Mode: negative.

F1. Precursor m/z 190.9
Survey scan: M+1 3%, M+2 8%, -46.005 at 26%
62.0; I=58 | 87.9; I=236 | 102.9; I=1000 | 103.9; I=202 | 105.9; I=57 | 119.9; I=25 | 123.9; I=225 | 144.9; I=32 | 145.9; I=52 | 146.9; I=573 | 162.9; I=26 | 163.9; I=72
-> Reads as inorganic or metal-containing ion. A better scan would help confirm this. Retention time: 4.6 min. CE 57.

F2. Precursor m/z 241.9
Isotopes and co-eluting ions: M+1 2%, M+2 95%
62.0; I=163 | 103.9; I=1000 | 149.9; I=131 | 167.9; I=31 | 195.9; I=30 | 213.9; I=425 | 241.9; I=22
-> Reads as inorganic or metal-containing ion. A better scan would help confirm this. Retention time: 4.6 min. CE 57.

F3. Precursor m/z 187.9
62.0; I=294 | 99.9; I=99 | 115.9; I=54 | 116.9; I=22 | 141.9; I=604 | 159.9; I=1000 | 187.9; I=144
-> Reads as inorganic or metal-containing ion. A better scan would help confirm this. Retention time: 4.6 min. CE 57.

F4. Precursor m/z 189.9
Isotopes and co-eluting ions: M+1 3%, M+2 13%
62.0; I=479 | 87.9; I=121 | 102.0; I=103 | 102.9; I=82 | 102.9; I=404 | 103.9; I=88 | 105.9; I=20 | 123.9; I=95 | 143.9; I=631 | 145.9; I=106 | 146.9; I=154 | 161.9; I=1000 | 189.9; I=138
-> Reads as inorganic or metal-containing ion. A better scan would help confirm this. Retention time: 4.6 min. CE 57.

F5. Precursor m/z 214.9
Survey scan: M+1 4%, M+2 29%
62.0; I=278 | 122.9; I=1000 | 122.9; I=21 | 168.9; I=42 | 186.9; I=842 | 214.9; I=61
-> Reads as inorganic or metal-containing ion. A better scan would help confirm this. Retention time: 4.6 min. CE 57.

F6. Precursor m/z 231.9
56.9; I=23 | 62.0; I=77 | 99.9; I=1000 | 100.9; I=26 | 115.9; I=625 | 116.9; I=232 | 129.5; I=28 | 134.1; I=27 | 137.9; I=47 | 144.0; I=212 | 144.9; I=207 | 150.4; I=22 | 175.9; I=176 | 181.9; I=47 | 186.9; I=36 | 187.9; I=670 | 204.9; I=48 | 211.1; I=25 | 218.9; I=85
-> Reads as inorganic or metal-containing ion. A better scan would help confirm this. Retention time: 4.6 min. CE 57.

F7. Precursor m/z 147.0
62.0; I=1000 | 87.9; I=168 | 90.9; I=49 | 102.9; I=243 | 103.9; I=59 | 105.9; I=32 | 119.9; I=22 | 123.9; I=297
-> Reads as inorganic or metal-containing ion. A better scan would help confirm this. The spectrum may be mixed. Retention time: 4.6 min. CE 57.

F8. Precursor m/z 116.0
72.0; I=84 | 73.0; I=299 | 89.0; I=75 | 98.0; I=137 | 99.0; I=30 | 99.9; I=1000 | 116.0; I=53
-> Ion formula C4H6NO3-; adduct and structure open. A better scan would help confirm this. The spectrum may be mixed. Retention time: 4.6 min. CE 57.

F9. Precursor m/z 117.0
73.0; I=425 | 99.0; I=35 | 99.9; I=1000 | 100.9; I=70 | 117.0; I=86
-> Ion formula probably C4H5O4-. A better scan would help confirm this. The spectrum may be mixed. Retention time: 4.6 min. CE 57.

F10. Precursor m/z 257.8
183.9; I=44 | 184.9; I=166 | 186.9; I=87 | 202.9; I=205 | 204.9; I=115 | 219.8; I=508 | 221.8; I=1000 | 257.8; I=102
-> Reads as inorganic or metal-containing ion. A better scan would help confirm this. Retention time: 4.6 min. CE 57.

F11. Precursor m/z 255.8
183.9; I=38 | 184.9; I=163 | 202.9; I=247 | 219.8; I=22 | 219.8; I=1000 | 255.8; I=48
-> Reads as inorganic or metal-containing ion. A better scan would help confirm this. Retention time: 4.6 min. CE 57.

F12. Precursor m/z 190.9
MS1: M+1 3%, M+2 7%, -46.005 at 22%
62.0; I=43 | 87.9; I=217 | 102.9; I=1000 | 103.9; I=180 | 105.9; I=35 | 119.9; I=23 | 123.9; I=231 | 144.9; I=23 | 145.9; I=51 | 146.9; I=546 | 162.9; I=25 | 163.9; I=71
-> Reads as inorganic or metal-containing ion. A better scan would help confirm this. Retention time: 4.6 min. CE 57.

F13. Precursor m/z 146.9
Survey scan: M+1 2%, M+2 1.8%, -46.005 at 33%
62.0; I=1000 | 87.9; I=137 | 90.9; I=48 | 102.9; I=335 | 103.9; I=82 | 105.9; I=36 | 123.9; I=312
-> Reads as inorganic or metal-containing ion. A better scan would help confirm this. Retention time: 4.6 min. CE 57.

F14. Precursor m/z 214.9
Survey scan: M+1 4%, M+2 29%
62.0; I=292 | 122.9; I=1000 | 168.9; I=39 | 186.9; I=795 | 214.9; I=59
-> Reads as inorganic or metal-containing ion. A better scan would help confirm this. Retention time: 4.6 min. CE 57.

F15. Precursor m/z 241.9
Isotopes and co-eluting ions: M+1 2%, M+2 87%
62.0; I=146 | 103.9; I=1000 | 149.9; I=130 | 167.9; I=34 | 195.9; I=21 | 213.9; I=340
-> Reads as inorganic or metal-containing ion. A better scan would help confirm this. Retention time: 4.6 min. CE 57.

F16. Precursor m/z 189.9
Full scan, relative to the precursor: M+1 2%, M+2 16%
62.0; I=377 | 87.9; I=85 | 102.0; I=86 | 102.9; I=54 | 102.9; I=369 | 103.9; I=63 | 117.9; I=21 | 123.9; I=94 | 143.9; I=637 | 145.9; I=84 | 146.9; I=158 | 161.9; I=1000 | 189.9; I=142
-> Reads as inorganic or metal-containing ion. A better scan would help confirm this. Retention time: 4.7 min. CE 57.

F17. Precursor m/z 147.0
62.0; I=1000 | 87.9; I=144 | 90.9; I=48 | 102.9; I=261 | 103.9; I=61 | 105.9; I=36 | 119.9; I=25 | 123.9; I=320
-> Reads as inorganic or metal-containing ion. A better scan would help confirm this. The spectrum may be mixed. Retention time: 4.7 min. CE 57.

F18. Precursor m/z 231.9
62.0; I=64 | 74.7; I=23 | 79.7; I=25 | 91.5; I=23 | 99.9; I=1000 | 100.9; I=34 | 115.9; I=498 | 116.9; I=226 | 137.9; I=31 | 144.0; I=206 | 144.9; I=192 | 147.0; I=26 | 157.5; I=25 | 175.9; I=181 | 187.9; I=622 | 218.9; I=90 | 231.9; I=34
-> Reads as inorganic or metal-containing ion. A better scan would help confirm this. Retention time: 4.7 min. CE 57.

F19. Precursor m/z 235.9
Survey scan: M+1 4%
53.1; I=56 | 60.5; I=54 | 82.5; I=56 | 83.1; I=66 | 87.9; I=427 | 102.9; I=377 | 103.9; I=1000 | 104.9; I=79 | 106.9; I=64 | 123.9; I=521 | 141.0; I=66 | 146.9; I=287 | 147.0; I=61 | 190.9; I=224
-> Reads as inorganic or metal-containing ion. A better scan would help confirm this. Retention time: 4.7 min. CE 57.

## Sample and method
Study organism: Eggerthella lenta
Acquired on: Thermo Q Exactive HF hybrid Orbitrap
Run details: material: Bacterial culture supernatant; chromatography: HILIC; ACQUITY UPLC BEH Amide (150 x 2.1mm,1.7um)
Dataset: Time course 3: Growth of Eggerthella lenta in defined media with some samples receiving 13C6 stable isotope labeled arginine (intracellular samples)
